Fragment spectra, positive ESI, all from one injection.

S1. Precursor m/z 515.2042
# dominant, >70%
160.0757 [C10H10NO+], 177.0546 [C10H9O3+]
# minor, 10-30%
177.1021 [C10H13N2O+], 515.2110
# trace, <10%
86.0186, 121.1012, 146.0599 [C9H8NO+], 175.0749 [C11H11O2+], 238.0865, 249.1645, 321.0964 [C16H17O7+], 336.1215
What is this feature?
Likely formula C26H30N2O9 ([M+H]+, ion C26H31N2O9+). Class: Organooxygen compounds. Confidence 0.79. It comes off at 4.2 min.
Ranked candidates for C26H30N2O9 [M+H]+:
- N-[2-[5-(beta-d-glucosyloxy)-1h-indol-3-yl]ethyl]ferulamid, COc1cc(C=CC(=O)NCCc2c[nH]c3ccc(OC4OC(CO)C(O)C(O)C4O)cc23)ccc1O, p=28%
- COc1cc(C=CC(=O)NCCc2c[nH]c3ccc(O)cc23)ccc1OC1OC(CO)C(O)C(O)C1O (in silico), p=12%
- something else, p=60%

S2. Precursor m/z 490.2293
# dominant, >70%
161.0598 [C10H9O2+], 193.0859 [C11H13O3+], 490.2277 [C22H36NO11+ precursor]
# major, 30-70%
310.2166 [C21H28NO+]
# minor, 10-30%
127.0391 [C6H7O3+], 145.0504 [C6H9O4+]
# trace, <10%
79.0170, 83.0497 [C5H7O+], 85.0289 [C4H5O2+], 97.0288 [C5H5O2+], 101.0600 [C5H9O2+], 105.0704 [C8H9+], 105.0772, 109.0289 [C6H5O2+], 123.1169, 133.0648 [C9H9O+], 187.0600, 202.8295, 228.1222 [C11H18NO4+], 245.1018 [C11H17O6+], 301.0807, 328.2258
Annotation?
Tentative composition C22H36NO11+. This scan alone may not settle the call. Confidence 0.64. It comes off at 4.2 min.

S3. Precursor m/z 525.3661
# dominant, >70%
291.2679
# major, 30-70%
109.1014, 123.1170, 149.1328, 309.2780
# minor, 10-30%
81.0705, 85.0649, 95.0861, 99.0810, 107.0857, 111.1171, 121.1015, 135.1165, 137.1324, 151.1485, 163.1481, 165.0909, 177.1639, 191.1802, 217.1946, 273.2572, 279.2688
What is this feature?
Fragments with one fitting formula: 165.0909 C10H13O2+, 163.1481 C12H19+, 151.1485 C11H19+, 149.1328 C11H17+, 137.1324 C10H17+, 135.1165 C10H15+, 123.1170 C9H15+, 121.1015 C9H13+, 111.1171 C8H15+, 109.1014 C8H13+, 107.0857 C8H11+, 85.0649 C5H9O+. Formula candidates: C25H54N2O7P+ (score 0.37, explains 86%). It comes off at 4.5 min.

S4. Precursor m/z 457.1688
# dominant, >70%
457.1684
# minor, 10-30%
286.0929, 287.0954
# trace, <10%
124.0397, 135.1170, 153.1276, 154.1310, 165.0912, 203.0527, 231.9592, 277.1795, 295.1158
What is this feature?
Tentative composition C19H30NaO11+. This scan alone may not settle the call. It comes off at 4.2 min.

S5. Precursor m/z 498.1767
# dominant, >70%
317.0654 [C16H13O7+]
# major, 30-70%
165.0910 [C10H13O2+]
# minor, 10-30%
139.0389 [C7H7O3+], 165.0183 [C8H5O4+], 182.1176 [C10H16NO2+], 183.0288 [C8H7O5+], 299.0550 [C16H11O6+]
# trace, <10%
179.0335 [C9H7O4+], 195.0290 [C9H7O5+], 271.0594 [C15H11O5+], 289.0697
What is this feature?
Likely formula C26H27NO9 ([M+H]+, ion C26H28NO9+). This scan alone may not settle the call. Confidence 0.82. It comes off at 4.5 min.

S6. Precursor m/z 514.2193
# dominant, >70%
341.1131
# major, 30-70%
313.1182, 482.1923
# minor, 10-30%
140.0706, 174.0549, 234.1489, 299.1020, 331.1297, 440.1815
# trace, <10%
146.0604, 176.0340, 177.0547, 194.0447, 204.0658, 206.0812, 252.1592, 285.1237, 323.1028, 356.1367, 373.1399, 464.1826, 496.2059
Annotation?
Neutral losses: CH4O to 482.1923. Fragments with one fitting formula: 140.0706 C7H10NO2+. Formula candidates: C26H32N3O8+ (score 0.08, explains 97%). It comes off at 4.3 min.

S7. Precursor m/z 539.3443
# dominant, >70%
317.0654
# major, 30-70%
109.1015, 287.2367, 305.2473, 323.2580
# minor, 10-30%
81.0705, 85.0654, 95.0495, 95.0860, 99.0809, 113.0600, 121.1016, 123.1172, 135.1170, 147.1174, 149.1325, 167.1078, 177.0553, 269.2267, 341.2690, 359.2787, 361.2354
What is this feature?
Fragments with one fitting formula: 149.1325 C11H17+, 135.1170 C10H15+, 123.1172 C9H15+, 121.1016 C9H13+, 113.0600 C6H9O2+, 109.1015 C8H13+, 99.0809 C6H11O+, 95.0495 C6H7O+. It comes off at 4.4 min.

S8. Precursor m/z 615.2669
# dominant, >70%
615.2657 [C30H39N4O10+ precursor]
# minor, 10-30%
147.0440 [C9H7O2+], 177.0547 [C10H9O3+]
# trace, <10%
114.1029 [C5H12N3+], 115.0870 [C5H11N2O+], 131.1292 [C5H15N4+], 145.0281, 217.1334 [C13H17N2O+], 218.1171 [C13H16NO2+], 235.1431, 260.1392 [C14H18N3O2+], 261.1253, 277.1657 [C14H21N4O2+], 302.1500 [C16H20N3O3+], 321.0971 [C16H17O7+], 339.1100, 344.1606 [C18H22N3O4+], 595.1860
Best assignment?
Likely formula C30H38N4O10 ([M+H]+, ion C30H39N4O10+). Confidence 0.89. It comes off at 4.4 min.
Ranked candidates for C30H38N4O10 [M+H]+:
- COc1cc(C=CC(=O)OCC2OC(Oc3ccc(C=CC(=O)NCCCCNC(=N)N)cc3)C(O)C(O)C2O)ccc1O (in silico), p=20%
- something else, p=80%

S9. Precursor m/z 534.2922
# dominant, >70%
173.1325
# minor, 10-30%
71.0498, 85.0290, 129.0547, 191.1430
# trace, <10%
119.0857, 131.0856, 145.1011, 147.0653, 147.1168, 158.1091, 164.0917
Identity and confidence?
Fragments with one fitting formula: 173.1325 C13H17+, 147.0653 C6H11O4+, 131.0856 C10H11+, 129.0547 C6H9O3+. Formula candidates: C25H44NO11+ (score 0.08, explains 79%). It comes off at 4.4 min.

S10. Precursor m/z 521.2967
# dominant, >70%
177.1638 [C13H21+]
# major, 30-70%
85.0290 [C4H5O2+], 213.1845 [C13H25O2+]
# minor, 10-30%
95.0858 [C7H11+], 99.0807 [C6H11O+], 121.1013 [C9H13+], 129.0545 [C6H9O3+], 139.1118 [C9H15O+], 145.0495 [C6H9O4+], 147.0651 [C6H11O4+], 195.1744 [C13H23O+], 323.2576 [C20H35O3+]
# trace, <10%
71.0496 [C4H7O+], 83.0497 [C5H7O+], 85.0652 [C5H9O+], 93.0703 [C7H9+], 107.0861 [C8H11+], 109.1012 [C8H13+], 123.1169 [C9H15+], 135.1171 [C10H15+], 149.1329 [C11H17+], 305.2470 [C20H33O2+]
Which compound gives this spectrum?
Likely formula C25H44O11 ([M+H]+, ion C25H45O11+). Confidence 0.71. It comes off at 4.5 min.

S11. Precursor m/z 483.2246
# dominant, >70%
483.2234 [C25H31N4O6+ precursor]
# major, 30-70%
114.1028 [C5H12N3+], 307.1764 [C15H23N4O3+]
# minor, 10-30%
152.0706 [C8H10NO2+], 177.0546 [C10H9O3+], 211.1188 [C9H15N4O2+]
# trace, <10%
72.0814 [C4H10N+], 97.0765, 110.0239 [C5H4NO2+], 145.0285, 151.0863, 169.0972 [C8H13N2O2+], 175.0744, 194.0926 [C9H12N3O2+], 273.1121 [C16H17O4+], 289.1658 [C15H21N4O2+], 290.1499 [C15H20N3O3+], 300.1221, 424.1759 [C24H26NO6+ loss of CH5N3]
Best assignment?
Likely formula C25H30N4O6 ([M+H]+, ion C25H31N4O6+). This scan alone may not settle the call. Confidence 0.70. It comes off at 4.4 min.

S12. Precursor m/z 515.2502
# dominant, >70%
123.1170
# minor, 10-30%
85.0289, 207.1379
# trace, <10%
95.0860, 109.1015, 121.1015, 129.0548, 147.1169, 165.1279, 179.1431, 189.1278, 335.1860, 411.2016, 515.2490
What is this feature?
Fragments with one fitting formula: 123.1170 C9H15+. Formula candidates: C26H35N4O7+ (score 0.13, explains 88%). It comes off at 4.5 min.

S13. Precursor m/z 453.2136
# dominant, >70%
453.2130 [C24H29N4O5+ precursor]
# major, 30-70%
114.1028 [C5H12N3+]
# minor, 10-30%
152.0706 [C8H10NO2+], 211.1189 [C9H15N4O2+], 277.1659 [C14H21N4O2+], 307.1765 [C15H23N4O3+]
# trace, <10%
72.0814 [C4H10N+], 97.0767, 110.0240 [C5H4NO2+], 147.0441 [C9H7O2+], 169.0972, 177.0546 [C10H9O3+], 194.0927 [C9H12N3O2+], 243.1017 [C15H15O3+], 259.1549, 260.1390, 289.1656 [C15H21N4O2+], 290.1495, 300.1238, 327.1412, 394.1648 [C23H24NO5+ loss of CH5N3], 411.1934
Identity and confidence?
Tentative composition C24H29N4O5+. This ion alone may not settle the call. Confidence 0.59. It comes off at 4.4 min.

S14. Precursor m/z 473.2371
# dominant, >70%
473.2370 [C21H38NaO10+ precursor]
# minor, 10-30%
165.0909 [C10H13O2+], 301.0881, 303.1057 [C11H20NaO8+]
# trace, <10%
53.0755, 53.8985, 95.0860 [C7H11+], 121.0651 [C8H9O+], 189.1285, 199.0036, 207.1380 [C13H19O2+], 211.0934 [C9H16NaO4+], 293.1741, 295.1839, 427.1648
Best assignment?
Likely formula C21H38O10 ([M+Na]+, ion C21H38NaO10+). This scan alone may not settle the call. Confidence 0.84. It comes off at 4.3 min.

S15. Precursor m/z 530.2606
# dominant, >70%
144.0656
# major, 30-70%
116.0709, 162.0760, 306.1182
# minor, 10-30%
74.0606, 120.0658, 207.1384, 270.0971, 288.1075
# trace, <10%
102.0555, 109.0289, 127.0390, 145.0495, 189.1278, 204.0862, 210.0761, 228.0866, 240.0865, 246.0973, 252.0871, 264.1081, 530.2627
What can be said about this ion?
Fragments with one fitting formula: 162.0760 C6H12NO4+, 144.0656 C6H10NO3+, 120.0658 C4H10NO3+, 116.0709 C5H10NO2+. Formula candidates: C25H40NO11+ (score 0.23, explains 92%). It comes off at 4.2 min.

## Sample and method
Organism or sample type: Praecereus saxicola
Instrument: Orbitrap Fusion
Sample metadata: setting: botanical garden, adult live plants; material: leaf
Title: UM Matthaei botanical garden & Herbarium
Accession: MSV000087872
